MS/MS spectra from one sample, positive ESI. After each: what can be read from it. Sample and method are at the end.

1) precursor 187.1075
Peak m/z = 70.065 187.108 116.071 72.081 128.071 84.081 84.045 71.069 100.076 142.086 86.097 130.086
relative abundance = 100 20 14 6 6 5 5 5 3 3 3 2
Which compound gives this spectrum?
[M+H]+ of C8H14N2O3; a weak lead is Alanyl-proline, CC(N)C(=O)N1CCCC1C(=O)O or something close to it. Likely class: Carboxylic acids and derivatives. Confidence 0.60. It comes off at 0.3 min.
Peak assignments: m/z 70.065 C4H8N+ | m/z 72.081 C4H10N+ | m/z 84.045 C4H6NO+ | m/z 84.081 C5H10N+ | m/z 116.071 C5H10NO2+ (loss of C3H5NO) | m/z 128.071 C6H10NO2+ (loss of C2H5NO) | m/z 187.108 C8H15N2O3+ precursor
Structure candidates for C8H14N2O3 [M+H]+, most likely first: Alanyl-proline, CC(N)C(=O)N1CCCC1C(=O)O (60%) | something else (40%)

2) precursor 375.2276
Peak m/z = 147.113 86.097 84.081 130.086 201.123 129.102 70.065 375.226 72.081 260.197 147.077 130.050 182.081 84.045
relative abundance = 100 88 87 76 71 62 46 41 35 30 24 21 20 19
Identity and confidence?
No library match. Candidate ion formulas, none certain: C21H31N2O4+, score 0.33. Low-mass fragments fit 147.113 C6H15N2O2+, 147.077 C5H11N2O3+, 130.050 C5H8NO3+, 86.097 C5H12N+, 84.081 C5H10N+, 84.045 C4H6NO+, 72.081 C4H10N+, 70.065 C4H8N+. It comes off at 0.4 min.

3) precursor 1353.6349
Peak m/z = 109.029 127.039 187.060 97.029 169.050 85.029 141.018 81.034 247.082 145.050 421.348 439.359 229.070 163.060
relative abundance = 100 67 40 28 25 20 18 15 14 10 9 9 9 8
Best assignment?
Tentative composition C63H101O31+. Confidence 0.78. It comes off at 3.4 min.
Peak assignments: m/z 81.034 C5H5O+ | m/z 85.029 C4H5O2+ | m/z 97.029 C5H5O2+ | m/z 109.029 C6H5O2+ | m/z 127.039 C6H7O3+ | m/z 141.018 C6H5O4+ | m/z 145.050 C6H9O4+ | m/z 163.060 C6H11O5+ | m/z 169.050 C8H9O4+ | m/z 187.060 C8H11O5+ | m/z 229.070 C10H13O6+ | m/z 247.082 C10H15O7+ | m/z 421.348 C30H45O+ | m/z 439.359 C30H47O2+

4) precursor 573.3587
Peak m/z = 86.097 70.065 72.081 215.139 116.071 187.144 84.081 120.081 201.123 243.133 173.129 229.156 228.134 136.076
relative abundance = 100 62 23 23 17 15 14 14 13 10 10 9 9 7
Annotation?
Tentative composition C26H49N6O8+. Confidence 0.52. It comes off at 2.8 min.
Peak assignments: m/z 70.065 C4H8N+ | m/z 72.081 C4H10N+ | m/z 84.081 C5H10N+ | m/z 86.097 C5H12N+ | m/z 116.071 C5H10NO2+ | m/z 136.076 C8H10NO+ | m/z 173.129 C8H17N2O2+ | m/z 187.144 C9H19N2O2+ | m/z 201.123 C9H17N2O3+ | m/z 215.139 C10H19N2O3+ | m/z 228.134 C10H18N3O3+ | m/z 229.156 C11H21N2O3+ | m/z 243.133 C11H19N2O4+

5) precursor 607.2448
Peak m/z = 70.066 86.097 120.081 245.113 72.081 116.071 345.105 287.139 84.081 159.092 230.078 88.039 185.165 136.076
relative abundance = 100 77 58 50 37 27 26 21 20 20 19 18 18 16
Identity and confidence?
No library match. Candidate ion formulas, none certain: C24H39N4O14+, score 0.13. Low-mass fragments fit 159.092 C10H11N2+, 116.071 C5H10NO2+, 88.039 C3H6NO2+, 86.097 C5H12N+, 84.081 C5H10N+, 72.081 C4H10N+, 70.066 C4H8N+. It comes off at 1.9 min.

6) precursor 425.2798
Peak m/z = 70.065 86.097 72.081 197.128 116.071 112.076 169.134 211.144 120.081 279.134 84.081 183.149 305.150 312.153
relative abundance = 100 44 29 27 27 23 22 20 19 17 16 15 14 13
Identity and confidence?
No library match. Candidate ion formulas, none certain: C26H37N2O3+, score 0.24. Low-mass fragments fit 116.071 C5H10NO2+, 86.097 C5H12N+, 84.081 C5H10N+, 72.081 C4H10N+, 70.065 C4H8N+. It comes off at 2.4 min.

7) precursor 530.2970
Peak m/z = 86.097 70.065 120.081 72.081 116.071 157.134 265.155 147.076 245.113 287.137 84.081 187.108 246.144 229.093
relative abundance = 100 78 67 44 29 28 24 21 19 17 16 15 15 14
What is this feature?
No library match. Formula: undetermined. Low-mass fragments fit 147.076 C5H11N2O3+, 116.071 C5H10NO2+, 86.097 C5H12N+, 84.081 C5H10N+, 72.081 C4H10N+, 70.065 C4H8N+. It comes off at 1.6 min.

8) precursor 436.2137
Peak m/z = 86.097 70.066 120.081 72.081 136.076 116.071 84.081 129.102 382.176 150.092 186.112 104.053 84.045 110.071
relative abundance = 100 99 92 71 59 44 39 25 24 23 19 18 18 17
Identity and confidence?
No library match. Formula: undetermined. Low-mass fragments fit 116.071 C5H10NO2+, 86.097 C5H12N+, 84.081 C5H10N+, 84.045 C4H6NO+, 72.081 C4H10N+, 70.066 C4H8N+. It comes off at 2.0 min.

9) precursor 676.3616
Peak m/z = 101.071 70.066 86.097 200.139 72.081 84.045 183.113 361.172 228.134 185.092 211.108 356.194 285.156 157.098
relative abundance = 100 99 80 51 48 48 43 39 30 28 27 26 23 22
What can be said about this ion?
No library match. Formula: undetermined. Low-mass fragments fit 101.071 C4H9N2O+, 86.097 C5H12N+, 84.045 C4H6NO+, 72.081 C4H10N+, 70.066 C4H8N+. It comes off at 1.9 min.

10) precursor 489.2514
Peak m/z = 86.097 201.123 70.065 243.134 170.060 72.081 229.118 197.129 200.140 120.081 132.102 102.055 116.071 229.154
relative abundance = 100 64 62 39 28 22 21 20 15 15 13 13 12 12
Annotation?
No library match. Formula: undetermined. Low-mass fragments fit 116.071 C5H10NO2+, 102.055 C4H8NO2+, 86.097 C5H12N+, 72.081 C4H10N+, 70.065 C4H8N+. It comes off at 2.5 min.

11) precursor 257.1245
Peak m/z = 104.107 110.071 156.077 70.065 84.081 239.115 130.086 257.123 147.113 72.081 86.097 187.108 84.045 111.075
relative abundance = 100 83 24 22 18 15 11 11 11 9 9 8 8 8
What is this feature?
C10H17N4O4+; most likely C10H16N4O4 as [M+H]+. No structure assigned. Likely class: Carboxylic acids and derivatives. Confidence 0.89. It comes off at 0.3 min.
Peak assignments: m/z 70.065 C4H8N+ | m/z 72.081 C4H10N+ | m/z 84.045 C4H6NO+ | m/z 84.081 C5H10N+ | m/z 86.097 C5H12N+ | m/z 104.107 C5H14NO+ | m/z 110.071 C5H8N3+ | m/z 130.086 C6H12NO2+ | m/z 147.113 C6H15N2O2+ | m/z 156.077 C6H10N3O2+ | m/z 187.108 C8H15N2O3+ (loss of C2H2N2O) | m/z 239.115 C10H15N4O3+ (loss of H2O) | m/z 257.123 C10H17N4O4+ precursor
Structure candidates for C10H16N4O4 [M+H]+, most likely first: Histidylthreonine, CC(O)C(NC(=O)C(N)Cc1c[nH]cn1)C(=O)O (44%) | something else (56%)

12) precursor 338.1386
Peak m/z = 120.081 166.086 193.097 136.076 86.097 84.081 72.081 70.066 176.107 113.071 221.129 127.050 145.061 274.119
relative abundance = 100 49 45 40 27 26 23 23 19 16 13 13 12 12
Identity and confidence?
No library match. Formula: undetermined. Low-mass fragments fit 127.050 C5H7N2O2+, 113.071 C5H9N2O+, 86.097 C5H12N+, 84.081 C5H10N+, 72.081 C4H10N+, 70.066 C4H8N+. It comes off at 1.4 min.

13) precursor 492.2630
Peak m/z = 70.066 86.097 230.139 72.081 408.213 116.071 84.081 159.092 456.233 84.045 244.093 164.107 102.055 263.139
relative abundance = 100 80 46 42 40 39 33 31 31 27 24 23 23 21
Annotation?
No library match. Formula: undetermined. Low-mass fragments fit 159.092 C10H11N2+, 116.071 C5H10NO2+, 102.055 C4H8NO2+, 86.097 C5H12N+, 84.081 C5H10N+, 84.045 C4H6NO+, 72.081 C4H10N+, 70.066 C4H8N+. It comes off at 1.4 min.

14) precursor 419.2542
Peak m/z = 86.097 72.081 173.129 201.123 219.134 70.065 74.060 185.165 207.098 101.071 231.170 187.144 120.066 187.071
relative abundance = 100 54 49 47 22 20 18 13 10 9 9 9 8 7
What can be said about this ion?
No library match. Candidate ion formulas, none certain: C23H35N2O5+, score 0.26. Low-mass fragments fit 101.071 C4H9N2O+, 86.097 C5H12N+, 74.060 C3H8NO+, 72.081 C4H10N+, 70.065 C4H8N+. It comes off at 0.8 min.

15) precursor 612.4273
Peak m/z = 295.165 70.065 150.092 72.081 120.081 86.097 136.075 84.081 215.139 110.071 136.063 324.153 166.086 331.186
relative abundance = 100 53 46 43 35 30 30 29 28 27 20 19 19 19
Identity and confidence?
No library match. Formula: undetermined. Low-mass fragments fit 150.092 C9H12NO+, 86.097 C5H12N+, 84.081 C5H10N+, 72.081 C4H10N+, 70.065 C4H8N+. It comes off at 0.5 min.

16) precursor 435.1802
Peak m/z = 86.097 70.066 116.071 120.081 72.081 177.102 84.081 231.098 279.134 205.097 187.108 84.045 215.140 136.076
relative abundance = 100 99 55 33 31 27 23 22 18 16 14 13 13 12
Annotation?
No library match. Candidate ion formulas, none certain: C18H31N2O8S+, score 0.08. Low-mass fragments fit 116.071 C5H10NO2+, 86.097 C5H12N+, 84.081 C5H10N+, 84.045 C4H6NO+, 72.081 C4H10N+, 70.066 C4H8N+. It comes off at 1.9 min.

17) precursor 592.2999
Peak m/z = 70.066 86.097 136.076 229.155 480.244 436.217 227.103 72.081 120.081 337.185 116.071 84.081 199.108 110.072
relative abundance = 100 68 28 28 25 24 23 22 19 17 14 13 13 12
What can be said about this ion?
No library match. Formula: undetermined. Low-mass fragments fit 116.071 C5H10NO2+, 86.097 C5H12N+, 84.081 C5H10N+, 72.081 C4H10N+, 70.066 C4H8N+. It comes off at 2.2 min.

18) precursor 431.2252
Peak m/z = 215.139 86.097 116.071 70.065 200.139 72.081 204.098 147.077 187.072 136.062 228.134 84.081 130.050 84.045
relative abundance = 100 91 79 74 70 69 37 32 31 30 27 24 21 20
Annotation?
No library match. Formula: undetermined. Low-mass fragments fit 147.077 C5H11N2O3+, 130.050 C5H8NO3+, 116.071 C5H10NO2+, 86.097 C5H12N+, 84.081 C5H10N+, 84.045 C4H6NO+, 72.081 C4H10N+, 70.065 C4H8N+. It comes off at 0.5 min.

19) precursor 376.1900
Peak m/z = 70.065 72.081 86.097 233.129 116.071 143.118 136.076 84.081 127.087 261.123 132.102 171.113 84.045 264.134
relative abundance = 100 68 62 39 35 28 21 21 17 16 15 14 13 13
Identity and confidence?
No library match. Candidate ion formulas, none certain: C16H30N3O5S+, score 0.14. Low-mass fragments fit 116.071 C5H10NO2+, 86.097 C5H12N+, 84.081 C5H10N+, 84.045 C4H6NO+, 72.081 C4H10N+, 70.065 C4H8N+. It comes off at 1.4 min.

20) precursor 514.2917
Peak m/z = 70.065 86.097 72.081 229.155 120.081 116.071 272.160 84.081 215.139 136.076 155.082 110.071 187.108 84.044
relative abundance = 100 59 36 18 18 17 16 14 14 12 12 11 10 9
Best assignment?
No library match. Candidate ion formulas, none certain: C28H40N3O6+, score 0.08. Low-mass fragments fit 116.071 C5H10NO2+, 86.097 C5H12N+, 84.081 C5H10N+, 84.044 C4H6NO+, 72.081 C4H10N+, 70.065 C4H8N+. It comes off at 2.3 min.

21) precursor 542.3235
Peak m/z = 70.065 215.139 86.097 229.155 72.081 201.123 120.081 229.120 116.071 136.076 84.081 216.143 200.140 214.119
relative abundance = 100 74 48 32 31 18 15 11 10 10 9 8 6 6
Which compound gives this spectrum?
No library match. Formula: undetermined. Low-mass fragments fit 116.071 C5H10NO2+, 86.097 C5H12N+, 84.081 C5H10N+, 72.081 C4H10N+, 70.065 C4H8N+. It comes off at 2.5 min.

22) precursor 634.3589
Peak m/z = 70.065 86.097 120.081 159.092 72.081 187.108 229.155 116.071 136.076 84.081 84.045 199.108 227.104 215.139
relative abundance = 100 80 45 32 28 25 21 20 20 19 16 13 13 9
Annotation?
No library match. Formula: undetermined. Low-mass fragments fit 159.092 C10H11N2+, 116.071 C5H10NO2+, 86.097 C5H12N+, 84.081 C5H10N+, 84.045 C4H6NO+, 72.081 C4H10N+, 70.065 C4H8N+. It comes off at 2.7 min.

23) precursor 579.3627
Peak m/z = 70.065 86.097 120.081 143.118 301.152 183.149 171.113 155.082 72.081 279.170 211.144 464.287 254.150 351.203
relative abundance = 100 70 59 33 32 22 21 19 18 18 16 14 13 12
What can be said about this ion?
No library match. Formula: undetermined. Low-mass fragments fit 86.097 C5H12N+, 72.081 C4H10N+, 70.065 C4H8N+. It comes off at 2.3 min.

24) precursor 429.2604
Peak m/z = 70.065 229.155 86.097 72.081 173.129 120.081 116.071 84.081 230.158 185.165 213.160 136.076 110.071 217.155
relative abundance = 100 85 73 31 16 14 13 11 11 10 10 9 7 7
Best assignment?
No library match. Candidate ion formulas, none certain: C21H37N2O7+, score 0.13. Low-mass fragments fit 116.071 C5H10NO2+, 86.097 C5H12N+, 84.081 C5H10N+, 72.081 C4H10N+, 70.065 C4H8N+. It comes off at 2.4 min.

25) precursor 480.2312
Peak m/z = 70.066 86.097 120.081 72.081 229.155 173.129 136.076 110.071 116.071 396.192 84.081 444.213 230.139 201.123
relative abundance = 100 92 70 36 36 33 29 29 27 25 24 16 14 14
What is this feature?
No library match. Formula: undetermined. Low-mass fragments fit 116.071 C5H10NO2+, 86.097 C5H12N+, 84.081 C5H10N+, 72.081 C4H10N+, 70.066 C4H8N+. It comes off at 2.2 min.

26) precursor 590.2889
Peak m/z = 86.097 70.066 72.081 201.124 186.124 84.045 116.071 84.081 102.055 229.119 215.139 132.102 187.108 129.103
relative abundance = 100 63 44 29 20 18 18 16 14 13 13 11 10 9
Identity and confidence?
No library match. Formula: undetermined. Low-mass fragments fit 116.071 C5H10NO2+, 102.055 C4H8NO2+, 86.097 C5H12N+, 84.081 C5H10N+, 84.045 C4H6NO+, 72.081 C4H10N+, 70.066 C4H8N+. It comes off at 1.9 min.

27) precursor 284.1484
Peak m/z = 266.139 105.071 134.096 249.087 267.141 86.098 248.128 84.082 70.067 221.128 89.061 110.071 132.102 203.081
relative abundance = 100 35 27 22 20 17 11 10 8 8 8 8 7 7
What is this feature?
C14H22NO5+; most likely C14H21NO5 as [M+H]+. No structure assigned. A better scan would help confirm this. Confidence 0.85. It comes off at 0.8 min.
Peak assignments: m/z 132.102 C6H14NO2+ | m/z 134.096 C9H12N+ | m/z 248.128 C14H18NO3+ (loss of 2 H2O) | m/z 266.139 C14H20NO4+ (loss of H2O)
Structure candidates for C14H21NO5 [M+H]+, most likely first: 3,4,5,6-tetrahydroxy-2-(2-phenylethylamino)hexanal, O=CC(NCCc1ccccc1)C(O)C(O)C(O)CO (12%) | OCC1OC(O)(CNCCc2ccccc2)C(O)C1O (in silico) (4%) | OC1COC(O)(CNCCc2ccccc2)C(O)C1O (in silico) (4%) | OCC1(O)OC(CNCCc2ccccc2)C(O)C1O (3%) | something else (77%)

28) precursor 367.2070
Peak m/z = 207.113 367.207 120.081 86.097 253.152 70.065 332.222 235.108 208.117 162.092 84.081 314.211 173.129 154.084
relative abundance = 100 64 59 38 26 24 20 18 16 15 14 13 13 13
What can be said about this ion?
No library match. Formula: undetermined. Low-mass fragments fit 86.097 C5H12N+, 84.081 C5H10N+, 70.065 C4H8N+. It comes off at 2.5 min.

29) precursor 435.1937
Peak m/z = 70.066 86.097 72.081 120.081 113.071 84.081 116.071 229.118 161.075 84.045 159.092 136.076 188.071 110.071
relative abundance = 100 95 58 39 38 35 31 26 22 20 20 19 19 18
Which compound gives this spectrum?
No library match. Candidate ion formulas, none certain: C22H31N2O5S+, score 0.18. Low-mass fragments fit 116.071 C5H10NO2+, 113.071 C5H9N2O+, 86.097 C5H12N+, 84.081 C5H10N+, 84.045 C4H6NO+, 72.081 C4H10N+, 70.066 C4H8N+. It comes off at 1.9 min.

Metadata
Organism or sample type: Mus musculus
Instrument: QExactive
Study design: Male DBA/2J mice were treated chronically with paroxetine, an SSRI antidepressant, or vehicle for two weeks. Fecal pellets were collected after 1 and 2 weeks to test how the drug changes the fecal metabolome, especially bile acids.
This injection: time: 1 week; material: feces; strain: DBA/2J
Data set: Mouse Paroxetine administration
